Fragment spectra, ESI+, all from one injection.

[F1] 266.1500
strong (>30%): 266.1498 [precursor]
medium (5-30%): 91.0544 [C7H7+] 122.0714 [C6H8N3+] 123.0803 [C8H11O+] 124.0829 158.1178 [C8H16NO2+] 174.1152 [C11H14N2+•] 192.1141 [C10H14N3O+ (C3H6O2 lost)] 206.1311 234.1260 248.0914 248.1279 248.1480
weak (<5%): 156.1019 [C8H14NO2+] 159.0917 [C10H11N2+] 160.0752 174.0897 174.0998 177.0898 178.0864 189.1034 [C11H13N2O+ (C2H7NO2 lost)] 202.0980 [C11H12N3O+ (C2H8O2 lost)] 204.1020 [C12H14NO2+ (CH6N2O lost)] 216.1024 219.1002 [C11H13N3O2+•] 220.0977 [C12H14NO3+ (CH6N2 lost)] 220.1530 221.0943 222.1268 225.0867 230.1184 234.0756 234.1486 238.1214 249.1227 251.1274 [C12H17N3O3+•]
Assignment: Best ion formula, uncertain: C13H20N3O3+. (p = 0.60). tR 184 s.

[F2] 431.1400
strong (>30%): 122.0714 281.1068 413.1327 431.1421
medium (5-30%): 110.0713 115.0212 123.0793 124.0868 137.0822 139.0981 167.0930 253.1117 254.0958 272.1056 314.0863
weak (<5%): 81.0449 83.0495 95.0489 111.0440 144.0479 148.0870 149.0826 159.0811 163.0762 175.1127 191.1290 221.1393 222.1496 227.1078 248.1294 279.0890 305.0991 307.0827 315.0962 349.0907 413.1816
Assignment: Low-mass fragments fit 167.0930 C7H11N4O+, 149.0826 C7H9N4+, 139.0981 C6H11N4+, 137.0822 C6H9N4+, 124.0868 C6H10N3+, 122.0714 C6H8N3+, 110.0713 C5H8N3+, 81.0449 C4H5N2+. Possible markers: 110.0713 (histidine immonium). tR 184 s.

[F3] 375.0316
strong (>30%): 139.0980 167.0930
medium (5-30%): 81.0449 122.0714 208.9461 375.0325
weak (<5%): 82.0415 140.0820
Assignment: Tentative formulas, best first: C9H13N4NaO9P+ (100% of fragment height); C16H12ClN4O3S+ (100% of fragment height). Top candidate: [M+Na]+ of C9H13N4O9P. Assuming C9H13N4NaO9P+: main product ions: 208.9461 C2H3NaO8P+, 167.0930 C7H11N4O+, 139.0980 C6H11N4+, 122.0714 C6H8N3+, 81.0449 C4H5N2+. tR 187 s.

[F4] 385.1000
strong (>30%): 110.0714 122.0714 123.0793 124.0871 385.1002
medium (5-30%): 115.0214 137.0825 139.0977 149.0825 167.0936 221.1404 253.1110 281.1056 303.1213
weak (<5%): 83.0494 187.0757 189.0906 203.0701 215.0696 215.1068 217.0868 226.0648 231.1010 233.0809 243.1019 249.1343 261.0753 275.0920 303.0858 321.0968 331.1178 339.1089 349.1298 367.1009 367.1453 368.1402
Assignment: Low-mass fragments fit 149.0825 C7H9N4+, 139.0977 C6H11N4+, 137.0825 C6H9N4+, 124.0871 C6H10N3+, 122.0714 C6H8N3+, 110.0714 C5H8N3+. Possible markers: 110.0714 (histidine immonium). Tentative formulas, best first: C15H21N4O4S2+ (85% of fragment height). tR 188 s.

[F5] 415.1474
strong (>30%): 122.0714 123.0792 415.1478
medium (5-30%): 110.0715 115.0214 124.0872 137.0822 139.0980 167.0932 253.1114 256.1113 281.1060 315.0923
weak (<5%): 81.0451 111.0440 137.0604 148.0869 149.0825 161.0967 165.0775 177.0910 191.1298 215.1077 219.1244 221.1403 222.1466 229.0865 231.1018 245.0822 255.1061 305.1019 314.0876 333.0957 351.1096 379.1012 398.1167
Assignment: Low-mass fragments fit 167.0932 C7H11N4O+, 149.0825 C7H9N4+, 139.0980 C6H11N4+, 137.0822 C6H9N4+, 137.0604 C8H9O2+, 124.0872 C6H10N3+, 122.0714 C6H8N3+, 110.0715 C5H8N3+, 81.0451 C4H5N2+. Possible markers: 110.0715 (histidine immonium). Tentative formulas, best first: C17H27N4O4S2+ (100% of fragment height). tR 195 s.

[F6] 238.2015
strong (>30%): 117.0912 [C6H13O2+] 193.1435 [C9H21O4+ (C2H7N lost)]
medium (5-30%): 101.0599 [C5H9O2+] 103.0391 [C4H7O3+] 152.1067 164.0705 178.0865 192.0659 192.1024 202.1226 206.0812 220.0612 220.0968 220.1336 220.1703 238.2036 [precursor]
weak (<5%): 91.0544 95.0860 99.0810 104.0421 117.0550 121.0645 121.1014 122.0599 135.1024 136.0753 149.0582 150.0916 175.0758 175.1331 [C9H19O3+ (C2H9NO lost)] 178.0499 180.1024 204.0186 206.0456 210.0420 210.1117
Assignment: Best ion formula, uncertain: C11H28NO4+. (p = 0.55). tR 198 s.

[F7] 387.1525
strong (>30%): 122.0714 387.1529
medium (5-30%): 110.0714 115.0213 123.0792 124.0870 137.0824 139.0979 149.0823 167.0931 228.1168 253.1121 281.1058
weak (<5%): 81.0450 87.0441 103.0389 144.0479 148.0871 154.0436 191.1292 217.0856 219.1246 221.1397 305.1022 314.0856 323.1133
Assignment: Low-mass fragments fit 167.0931 C7H11N4O+, 149.0823 C7H9N4+, 139.0979 C6H11N4+, 137.0824 C6H9N4+, 124.0870 C6H10N3+, 122.0714 C6H8N3+, 110.0714 C5H8N3+, 81.0450 C4H5N2+. Possible markers: 110.0714 (histidine immonium). Tentative formulas, best first: C16H27N4O3S2+ (93% of fragment height). tR 201 s.

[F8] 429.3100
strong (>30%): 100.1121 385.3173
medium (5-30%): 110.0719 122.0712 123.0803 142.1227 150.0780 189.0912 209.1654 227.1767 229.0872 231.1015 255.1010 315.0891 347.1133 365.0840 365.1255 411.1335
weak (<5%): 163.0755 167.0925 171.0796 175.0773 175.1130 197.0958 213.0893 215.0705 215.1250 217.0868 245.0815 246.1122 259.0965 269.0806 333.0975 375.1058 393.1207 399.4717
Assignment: Low-mass fragments fit 142.1227 C8H16NO+, 123.0803 C8H11O+, 122.0712 C6H8N3+, 100.1121 C6H14N+. tR 204 s.

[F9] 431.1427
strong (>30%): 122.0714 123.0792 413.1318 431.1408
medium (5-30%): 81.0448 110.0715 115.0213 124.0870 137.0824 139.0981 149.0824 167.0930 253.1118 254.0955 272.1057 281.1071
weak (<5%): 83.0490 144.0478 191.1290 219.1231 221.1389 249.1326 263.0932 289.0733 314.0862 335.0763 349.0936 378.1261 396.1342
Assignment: Neutral losses: H2O to 413.1318. Low-mass fragments fit 167.0930 C7H11N4O+, 149.0824 C7H9N4+, 139.0981 C6H11N4+, 137.0824 C6H9N4+, 124.0870 C6H10N3+, 122.0714 C6H8N3+, 110.0715 C5H8N3+, 81.0448 C4H5N2+. Possible markers: 110.0715 (histidine immonium). Tentative formulas, best first: C17H27N4O5S2+ (96% of fragment height). tR 208 s.

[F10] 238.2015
strong (>30%): 117.0548 [C5H9O3+] 117.0912 [C6H13O2+] 118.0581 193.1439 [C9H21O4+ (C2H7N lost)] 206.0821
medium (5-30%): 87.0441 [C4H7O2+] 89.0599 [C4H9O2+] 95.0490 [C6H7O+] 128.0787 131.0703 132.0737 135.1012 [C6H15O3+] 150.0910 156.0738 160.1121 178.0867 178.1227 192.0657 192.1021 220.0616 220.0976 220.1326
weak (<5%): 81.0702 96.0525 99.0803 [C6H11O+] 101.0602 [C5H9O2+] 105.0699 [C8H9+] 119.0710 [C5H11O3+] 120.0736 124.0757 164.1071 179.1060 180.0955 188.1075 192.1387 206.0464
Assignment: C11H28NO4+; most likely C11H24O4 as [M+NH4]+. No structure assigned. A better scan would help confirm this. (p = 0.81). tR 209 s.

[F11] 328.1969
strong (>30%): 89.0599 [C4H9O2+] 133.0862 [C6H13O3+] 195.1229 [C8H19O5+] 311.1706 [C13H27O8+ (NH3 lost)]
medium (5-30%): 87.0443 [C4H7O2+] 101.0599 [C5H9O2+] 103.0391 [C4H7O3+] 117.0545 [C5H9O3+] 131.0707 [C6H11O3+] 151.0968 [C6H15O4+] 177.1130 [C8H17O4+] 207.1239 [C9H19O5+] 224.0922 250.1083 282.1319 292.1188 293.1030 310.1290
weak (<5%): 83.0493 [C5H7O+] 103.0755 107.0705 [C4H11O3+] 109.0647 161.0965 [C11H13O+] 175.0971 [C8H15O4+] 177.0909 182.0813 201.0914 247.0973 264.1219 265.1066 275.0929 275.1280 296.1522 310.0938 310.2024 311.1123
Assignment: Tentatively O=COCCOCCOCCOCCOCCOCCO or a related isomer (C13H26O8, [M+NH4]+). (p = 0.51). tR 213 s.
Candidates for C13H26O8 [M+NH4]+, with the chance of each: O=COCCOCCOCCOCCOCCOCCO 0.35; COC(=O)COCCOCCOCCOCCOCCO 0.04; none of these 0.61

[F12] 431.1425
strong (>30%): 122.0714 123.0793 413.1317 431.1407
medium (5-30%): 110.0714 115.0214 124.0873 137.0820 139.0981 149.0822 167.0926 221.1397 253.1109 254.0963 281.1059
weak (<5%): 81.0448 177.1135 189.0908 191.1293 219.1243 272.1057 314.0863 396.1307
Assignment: Neutral losses: H2O to 413.1317. Low-mass fragments fit 149.0822 C7H9N4+, 139.0981 C6H11N4+, 124.0873 C6H10N3+, 122.0714 C6H8N3+, 110.0714 C5H8N3+, 81.0448 C4H5N2+. Possible markers: 110.0714 (histidine immonium). Tentative formulas, best first: C17H19N8O6+ (90% of fragment height); C17H27N4O5S2+ (100% of fragment height). tR 220 s.

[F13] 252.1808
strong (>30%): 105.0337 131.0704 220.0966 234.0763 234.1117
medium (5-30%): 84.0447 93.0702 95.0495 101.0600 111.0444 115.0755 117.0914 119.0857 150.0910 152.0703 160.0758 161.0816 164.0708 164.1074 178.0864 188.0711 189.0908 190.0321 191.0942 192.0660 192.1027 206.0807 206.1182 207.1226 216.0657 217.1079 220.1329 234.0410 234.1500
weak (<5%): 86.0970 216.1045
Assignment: Neutral losses: C2H7N to 207.1226. Low-mass fragments fit 117.0914 C6H13O2+. tR 226 s.

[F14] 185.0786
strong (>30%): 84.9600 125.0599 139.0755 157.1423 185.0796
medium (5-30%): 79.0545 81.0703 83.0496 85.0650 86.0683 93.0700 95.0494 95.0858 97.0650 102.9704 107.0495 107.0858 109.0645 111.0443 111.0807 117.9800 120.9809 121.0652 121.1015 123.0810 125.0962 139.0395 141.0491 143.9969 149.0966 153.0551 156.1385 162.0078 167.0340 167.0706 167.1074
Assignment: Composition C7H14NaO4+; not identified further. This ion alone may not settle the call. tR 226 s.

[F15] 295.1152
strong (>30%): 277.1046 [C13H18NaO5+ (H2O lost)] 295.1155 [precursor]
weak (<5%): 84.0810 120.0811 121.0650 123.0806 124.0759 125.0599 135.0806 145.1016 147.0808 [C10H11O+] 154.0864 157.1014 161.0964 163.0754 163.1120 [C11H15O+] 175.0753 175.1122 177.0909 189.0901 190.0868 190.1236 203.1070 [C13H15O2+ (H5NaO4 lost)] 207.0994 [C10H16NaO3+ (C3H4O3 lost)] 208.0974 217.0872 221.0818 231.1007 235.1077 249.1090 [C12H18NaO4+ (CH2O2 lost)] 249.1605 250.1079 259.0969 263.1059 263.1397 277.1501
Assignment: Best ion formula, uncertain: C13H20NaO6+. (p = 0.51). tR 232 s.

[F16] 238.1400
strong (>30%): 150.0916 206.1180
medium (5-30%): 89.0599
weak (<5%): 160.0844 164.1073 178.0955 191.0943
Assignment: Low-mass fragments fit 89.0599 C4H9O2+. tR 234 s.

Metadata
Species: Pseudo-nitzschia delicatissima
Mass spectrometer: Q-Exactive
Study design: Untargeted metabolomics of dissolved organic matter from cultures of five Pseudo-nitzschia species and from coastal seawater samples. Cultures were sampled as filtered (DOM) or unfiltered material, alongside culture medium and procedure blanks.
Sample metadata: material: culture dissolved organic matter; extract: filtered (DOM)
Title: Pseudonitzschia Metabolomes
MassIVE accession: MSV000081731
